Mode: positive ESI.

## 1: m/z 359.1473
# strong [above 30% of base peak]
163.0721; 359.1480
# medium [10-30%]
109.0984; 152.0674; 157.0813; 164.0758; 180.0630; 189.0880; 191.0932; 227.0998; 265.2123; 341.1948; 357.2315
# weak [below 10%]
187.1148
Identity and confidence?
Best ion formula, uncertain: C20H23O6+. This scan alone may not settle the call. Some main peaks are unassigned, so the spectrum may be mixed. Retention time: 5.0 min.

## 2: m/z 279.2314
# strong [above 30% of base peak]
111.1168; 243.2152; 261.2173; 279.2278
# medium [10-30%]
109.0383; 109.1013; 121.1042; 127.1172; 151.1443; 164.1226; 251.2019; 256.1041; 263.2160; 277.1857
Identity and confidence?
Mass differences fit C2H4 to 251.2019. Fragments with one fitting formula: 111.1168 C8H15+. Formula: undetermined. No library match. Retention time: 4.9 min.

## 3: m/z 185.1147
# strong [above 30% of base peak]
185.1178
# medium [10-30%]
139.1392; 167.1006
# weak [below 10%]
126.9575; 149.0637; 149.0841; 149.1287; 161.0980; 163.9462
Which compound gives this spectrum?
Best ion formula, uncertain: C10H17O3+. This scan alone may not settle the call. Retention time: 4.9 min.

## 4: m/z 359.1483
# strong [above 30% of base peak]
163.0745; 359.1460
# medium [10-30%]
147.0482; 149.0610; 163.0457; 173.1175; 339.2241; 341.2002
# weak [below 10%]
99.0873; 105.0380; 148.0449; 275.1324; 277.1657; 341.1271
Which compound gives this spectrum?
Best ion formula, uncertain: C20H23O6+. This scan alone may not settle the call. Estimated probability 0.80. Retention time: 5.0 min.
Assigned peaks: 149.0610 = C9H9O2+ | 163.0745 = C10H11O2+ (loss of C10H12O4) | 173.1175 = C9H17O3+ (loss of C11H6O3) | 359.1460 = C20H23O6+ (precursor)

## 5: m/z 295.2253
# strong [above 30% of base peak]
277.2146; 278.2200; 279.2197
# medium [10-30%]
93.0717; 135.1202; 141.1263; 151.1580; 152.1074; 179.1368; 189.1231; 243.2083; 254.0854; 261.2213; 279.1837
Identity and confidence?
Best ion formula, uncertain: C18H31O3+. Some main peaks are unassigned, so the spectrum may be mixed. Retention time: 5.0 min.

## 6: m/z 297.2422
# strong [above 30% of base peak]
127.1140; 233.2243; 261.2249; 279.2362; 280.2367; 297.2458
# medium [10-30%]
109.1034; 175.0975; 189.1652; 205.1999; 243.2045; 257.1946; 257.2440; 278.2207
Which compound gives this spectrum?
Best ion formula, uncertain: C18H33O3+. Some main peaks are unassigned, so the spectrum may be mixed. Retention time: 4.9 min.

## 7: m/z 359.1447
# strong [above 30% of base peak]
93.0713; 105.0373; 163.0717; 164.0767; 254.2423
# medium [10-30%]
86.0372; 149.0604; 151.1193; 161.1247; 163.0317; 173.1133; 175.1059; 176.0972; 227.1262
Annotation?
Fragments with one fitting formula: 93.0713 C7H9+. Formula: undetermined. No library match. Retention time: 4.9 min.

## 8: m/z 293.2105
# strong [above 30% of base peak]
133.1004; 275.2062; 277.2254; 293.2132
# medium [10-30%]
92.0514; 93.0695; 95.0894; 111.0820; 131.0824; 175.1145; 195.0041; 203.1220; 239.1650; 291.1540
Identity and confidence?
Best ion formula, uncertain: C18H29O3+. Some main peaks are unassigned, so the spectrum may be mixed. Retention time: 4.9 min.

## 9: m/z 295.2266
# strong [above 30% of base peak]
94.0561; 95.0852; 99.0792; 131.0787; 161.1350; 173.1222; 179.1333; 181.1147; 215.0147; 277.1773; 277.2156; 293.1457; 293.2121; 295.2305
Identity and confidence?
Best ion formula, uncertain: C18H31O3+. Some main peaks are unassigned, so the spectrum may be mixed. Retention time: 5.1 min.

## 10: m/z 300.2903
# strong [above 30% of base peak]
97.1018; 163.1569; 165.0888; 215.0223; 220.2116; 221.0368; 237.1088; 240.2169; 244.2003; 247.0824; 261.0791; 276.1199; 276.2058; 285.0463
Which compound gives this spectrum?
Fragments with one fitting formula: 97.1018 C7H13+. Formula: undetermined. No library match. Retention time: 4.8 min.

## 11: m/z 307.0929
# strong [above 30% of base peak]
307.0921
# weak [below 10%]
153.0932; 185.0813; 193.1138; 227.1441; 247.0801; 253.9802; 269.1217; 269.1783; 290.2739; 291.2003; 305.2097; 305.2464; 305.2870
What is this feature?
Best ion formula, uncertain: C17H16NaO4+. Another ion of the same compound would help confirm this. Retention time: 5.0 min.

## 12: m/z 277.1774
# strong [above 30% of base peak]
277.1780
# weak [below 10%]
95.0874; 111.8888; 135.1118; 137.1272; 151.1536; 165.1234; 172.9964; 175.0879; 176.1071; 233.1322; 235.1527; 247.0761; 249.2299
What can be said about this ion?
Best ion formula, uncertain: C15H26NaO3+. This scan alone may not settle the call. Retention time: 4.8 min.

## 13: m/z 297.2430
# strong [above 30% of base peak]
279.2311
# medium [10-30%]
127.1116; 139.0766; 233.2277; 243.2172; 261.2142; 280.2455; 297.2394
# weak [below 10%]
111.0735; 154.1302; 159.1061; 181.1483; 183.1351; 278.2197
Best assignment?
Best ion formula, uncertain: C18H33O3+. Estimated probability 0.87. Retention time: 4.9 min.
Assigned peaks: 127.1116 = C8H15O+ (loss of C10H18O2) | 139.0766 = C8H11O2+ (loss of C10H22O) | 233.2277 = C17H29+ (loss of CH2O2 + H2O) | 279.2311 = C18H31O2+ (loss of H2O) | 297.2394 = C18H33O3+ (precursor)

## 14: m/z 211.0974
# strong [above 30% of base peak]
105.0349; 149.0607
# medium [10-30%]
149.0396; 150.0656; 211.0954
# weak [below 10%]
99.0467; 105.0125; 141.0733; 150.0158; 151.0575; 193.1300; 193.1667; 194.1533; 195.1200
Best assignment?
[M+H]+ of C11H14O4, probably 2-(2-Hydroxyethoxy)ethyl benzoate, O=C(OCCOCCO)c1ccccc1. This scan alone may not settle the call. Estimated probability 0.77. Retention time: 4.9 min.
Possible structures for C11H14O4 [M+H]+ (probability): 2-(2-Hydroxyethoxy)ethyl benzoate, O=C(OCCOCCO)c1ccccc1 0.77 | not listed 0.23
Assigned peaks: 105.0349 = C7H5O+ benzoyl | 149.0607 = C9H9O2+ (*CCOC(=O)c1ccccc1) | 211.0954 = C11H15O4+ (precursor)

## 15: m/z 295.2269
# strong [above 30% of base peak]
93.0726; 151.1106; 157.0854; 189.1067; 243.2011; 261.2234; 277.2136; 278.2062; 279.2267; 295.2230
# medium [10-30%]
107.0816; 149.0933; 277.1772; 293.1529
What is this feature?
Formula: undetermined. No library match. Retention time: 5.0 min.

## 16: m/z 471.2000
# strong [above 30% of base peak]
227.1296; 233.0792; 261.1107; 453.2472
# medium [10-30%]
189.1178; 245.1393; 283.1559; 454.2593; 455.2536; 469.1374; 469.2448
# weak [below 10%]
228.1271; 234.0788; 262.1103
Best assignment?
Ion C24H32NaO8+, likely [M+Na]+ of C24H32O8; structure open. This scan alone may not settle the call. Estimated probability 0.75. Retention time: 4.7 min.
Assigned peaks: 227.1296 = C12H19O4+ | 245.1393 = C12H21O5+ | 283.1559 = C15H23O5+ (loss of C9H9NaO3)

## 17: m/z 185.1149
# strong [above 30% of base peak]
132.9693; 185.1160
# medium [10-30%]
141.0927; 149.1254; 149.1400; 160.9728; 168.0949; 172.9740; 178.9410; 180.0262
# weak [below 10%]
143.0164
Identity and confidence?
Best ion formula, uncertain: C10H17O3+. This scan alone may not settle the call. Retention time: 4.7 min.

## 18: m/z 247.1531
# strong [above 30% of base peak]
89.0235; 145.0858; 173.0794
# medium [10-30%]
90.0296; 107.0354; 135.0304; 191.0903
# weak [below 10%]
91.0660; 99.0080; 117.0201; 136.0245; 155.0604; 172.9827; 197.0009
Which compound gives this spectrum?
[M+H]+ of C12H22O5, probably dibutyl (s)-malate, CCCCOC(=O)CC(O)C(=O)OCCCC. Estimated probability 0.73. Retention time: 4.8 min.
Possible structures for C12H22O5 [M+H]+ (probability): dibutyl (s)-malate, CCCCOC(=O)CC(O)C(=O)OCCCC 0.73 | not listed 0.27
Assigned peaks: 89.0235 = C3H5O3+ (loss of C9H18O2) | 99.0080 = C4H3O3+ (loss of C8H20O2) | 107.0354 = C3H7O4+ (loss of C9H16O) | 135.0304 = C4H7O5+ (loss of C8H16) | 145.0858 = C7H13O3+ (loss of C5H10O2) | 173.0794 = C8H13O4+ (loss of C4H10O) | 191.0903 = C8H15O5+ (loss of C4H8)

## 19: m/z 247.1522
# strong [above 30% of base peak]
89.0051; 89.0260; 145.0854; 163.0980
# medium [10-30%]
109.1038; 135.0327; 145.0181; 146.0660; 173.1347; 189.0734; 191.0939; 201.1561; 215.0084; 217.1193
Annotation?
Best ion formula, uncertain: C12H23O5+. Some main peaks are unassigned, so the spectrum may be mixed. Retention time: 4.8 min.

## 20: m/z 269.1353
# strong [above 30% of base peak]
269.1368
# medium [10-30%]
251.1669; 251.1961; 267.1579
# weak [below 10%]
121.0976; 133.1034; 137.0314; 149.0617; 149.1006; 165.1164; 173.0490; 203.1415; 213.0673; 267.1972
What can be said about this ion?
Composition C12H22NaO5+; not identified further. Another ion of the same compound would help confirm this. Retention time: 4.8 min.

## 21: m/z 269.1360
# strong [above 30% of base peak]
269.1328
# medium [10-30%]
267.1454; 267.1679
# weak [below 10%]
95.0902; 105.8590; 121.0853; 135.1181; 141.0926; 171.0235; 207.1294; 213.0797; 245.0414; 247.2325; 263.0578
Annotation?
Fragments with one fitting formula: 141.0926 C8H13O2+, 135.1181 C10H15+, 121.0853 C5H13O3+. Formula: undetermined. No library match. Retention time: 5.0 min.

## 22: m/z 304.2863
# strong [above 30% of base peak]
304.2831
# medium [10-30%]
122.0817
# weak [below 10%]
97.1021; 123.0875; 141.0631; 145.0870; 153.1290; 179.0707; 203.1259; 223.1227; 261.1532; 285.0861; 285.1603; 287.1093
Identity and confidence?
Fragments with one fitting formula: 97.1021 C7H13+. Formula: undetermined. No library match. Retention time: 5.0 min.

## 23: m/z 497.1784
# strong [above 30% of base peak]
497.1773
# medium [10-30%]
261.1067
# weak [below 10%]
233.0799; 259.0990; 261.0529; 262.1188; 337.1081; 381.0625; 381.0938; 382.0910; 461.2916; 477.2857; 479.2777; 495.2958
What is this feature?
Ion C25H30NaO9+, likely [M+Na]+ of C25H30O9; structure open. This scan alone may not settle the call. Estimated probability 0.85. Retention time: 5.1 min.
Assigned peaks: 259.0990 = C15H15O4+ | 381.0625 = C18H14NaO8+ (loss of C7H16O) | 381.0938 = C19H18NaO7+ (loss of C6H12O2) | 497.1773 = C25H30NaO9+ (precursor)

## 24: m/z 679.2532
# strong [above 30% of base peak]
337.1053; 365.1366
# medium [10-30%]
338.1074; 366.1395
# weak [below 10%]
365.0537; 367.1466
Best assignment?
Candidate ion formulas, none certain: C28H43N2O17+ 0.10; C26H48O18P+ 0.09. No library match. Retention time: 5.0 min.

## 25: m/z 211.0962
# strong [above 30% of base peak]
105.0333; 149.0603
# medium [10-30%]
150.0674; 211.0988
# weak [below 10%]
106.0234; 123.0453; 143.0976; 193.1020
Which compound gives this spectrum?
[M+H]+ of C11H14O4, probably 2-(2-Hydroxyethoxy)ethyl benzoate, O=C(OCCOCCO)c1ccccc1. Estimated probability 0.74. Retention time: 5.0 min.
Possible structures for C11H14O4 [M+H]+ (probability): 2-(2-Hydroxyethoxy)ethyl benzoate, O=C(OCCOCCO)c1ccccc1 0.74 | not listed 0.26
Assigned peaks: 105.0333 = C7H5O+ benzoyl | 123.0453 = C7H7O2+ (*OC(=O)c1ccccc1) | 149.0603 = C9H9O2+ (*CCOC(=O)c1ccccc1) | 211.0988 = C11H15O4+ (precursor)

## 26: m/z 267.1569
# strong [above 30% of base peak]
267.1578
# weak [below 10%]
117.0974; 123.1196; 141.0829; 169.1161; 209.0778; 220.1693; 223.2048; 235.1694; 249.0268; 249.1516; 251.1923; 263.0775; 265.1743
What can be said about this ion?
Best ion formula, uncertain: C15H23O4+. This scan alone may not settle the call. Retention time: 5.1 min.

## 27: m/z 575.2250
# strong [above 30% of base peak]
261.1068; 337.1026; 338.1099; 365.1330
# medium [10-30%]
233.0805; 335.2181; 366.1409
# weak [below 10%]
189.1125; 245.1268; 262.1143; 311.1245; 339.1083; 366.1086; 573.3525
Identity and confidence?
Ion C31H36NaO9+, likely [M+Na]+ of C31H36O9; structure open. Estimated probability 0.76. Retention time: 5.1 min.
Assigned peaks: 189.1125 = C9H17O4+ | 337.1026 = C18H18NaO5+ | 365.1330 = C20H22NaO5+

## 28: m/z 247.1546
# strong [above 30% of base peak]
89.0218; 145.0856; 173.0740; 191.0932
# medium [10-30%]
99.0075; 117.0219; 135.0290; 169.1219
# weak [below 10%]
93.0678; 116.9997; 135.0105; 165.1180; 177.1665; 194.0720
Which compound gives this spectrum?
Ion C12H23O5+, likely [M+H]+ of C12H22O5; structure open. This scan alone may not settle the call. Estimated probability 0.90. Retention time: 4.9 min.
Possible structures for C12H22O5 [M+H]+ (probability): dibutyl (s)-malate, CCCCOC(=O)CC(O)C(=O)OCCCC 0.17 | butyl 2-(2-butoxy-2-oxoethoxy)acetate, CCCCOC(=O)COCC(=O)OCCCC 0.05 | not listed 0.78
Assigned peaks: 89.0218 = C3H5O3+ (loss of C9H18O2) | 99.0075 = C4H3O3+ (loss of C8H20O2) | 135.0290 = C4H7O5+ (loss of C8H16) | 145.0856 = C7H13O3+ (loss of C5H10O2) | 169.1219 = C10H17O2+ (loss of C2H6O3) | 191.0932 = C8H15O5+ (loss of C4H8)

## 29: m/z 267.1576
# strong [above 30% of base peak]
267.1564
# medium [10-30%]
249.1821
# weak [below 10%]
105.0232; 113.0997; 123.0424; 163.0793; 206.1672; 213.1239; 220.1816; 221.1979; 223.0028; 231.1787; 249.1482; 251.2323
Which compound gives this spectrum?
Best ion formula, uncertain: C15H23O4+. This scan alone may not settle the call. Retention time: 5.1 min.

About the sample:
Sample origin: Homo sapiens
MS platform: maXis
Study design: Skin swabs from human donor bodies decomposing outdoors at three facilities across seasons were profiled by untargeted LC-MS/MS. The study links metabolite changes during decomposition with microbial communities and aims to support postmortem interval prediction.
Sample: clinical group: deceased; treatment: decomposition of donor body outdoors; material: skin swab; extract: 80% methanol; method: reverse phase C18, positive ESI, maXis II
Project: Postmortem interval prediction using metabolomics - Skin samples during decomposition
